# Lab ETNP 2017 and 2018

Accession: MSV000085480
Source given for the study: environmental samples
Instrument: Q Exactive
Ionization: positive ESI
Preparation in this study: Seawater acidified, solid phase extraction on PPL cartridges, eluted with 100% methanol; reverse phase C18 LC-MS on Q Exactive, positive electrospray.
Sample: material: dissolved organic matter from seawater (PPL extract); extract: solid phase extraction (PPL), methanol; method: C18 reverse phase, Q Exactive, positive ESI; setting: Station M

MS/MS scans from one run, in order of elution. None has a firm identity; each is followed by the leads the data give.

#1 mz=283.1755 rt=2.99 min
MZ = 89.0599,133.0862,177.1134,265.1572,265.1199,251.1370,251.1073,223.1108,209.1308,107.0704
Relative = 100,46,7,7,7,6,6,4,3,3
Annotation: Candidate ion formulas, none certain: C12H27O7+ (49% of fragment height). Top candidate: [M+H]+ of C12H26O7. Under C12H27O7+: fragments: 133.0862 C6H13O3+, 89.0599 C4H9O2+. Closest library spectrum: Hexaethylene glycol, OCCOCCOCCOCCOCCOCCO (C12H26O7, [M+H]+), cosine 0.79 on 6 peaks; too weak to name it.

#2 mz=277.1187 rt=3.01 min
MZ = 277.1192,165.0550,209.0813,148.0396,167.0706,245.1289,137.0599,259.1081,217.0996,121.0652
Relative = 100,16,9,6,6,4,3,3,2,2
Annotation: Best ion formula, uncertain: C14H17N2O4+. A better scan would help confirm this. Confidence 0.88.
Assigned peaks: 121.0652 = C8H9O+ (C6H8N2O3 lost) | 137.0599 = C8H9O2+ (C6H8N2O2 lost) | 148.0396 = C8H6NO2+ (C6H11NO2 lost) | 165.0550 = C9H9O3+ (C5H8N2O lost) | 167.0706 = C9H11O3+ (C5H6N2O lost) | 209.0813 = C11H13O4+ (C3H4N2 lost) | 259.1081 = C14H15N2O3+ (H2O lost) | 277.1192 = precursor

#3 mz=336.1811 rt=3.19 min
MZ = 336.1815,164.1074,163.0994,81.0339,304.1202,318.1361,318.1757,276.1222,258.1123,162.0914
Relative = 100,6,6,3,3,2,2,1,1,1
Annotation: Best ion formula, uncertain: C18H26NO5+. A better scan would help confirm this. Confidence 0.80.
Assigned peaks: 81.0339 = C5H5O+ | 162.0914 = C10H12NO+ (C8H14O4 lost) | 163.0994 = C10H13NO+• | 164.1074 = C10H14NO+ (C8H12O4 lost) | 258.1123 = C15H16NO3+ (C3H10O2 lost) | 336.1815 = precursor
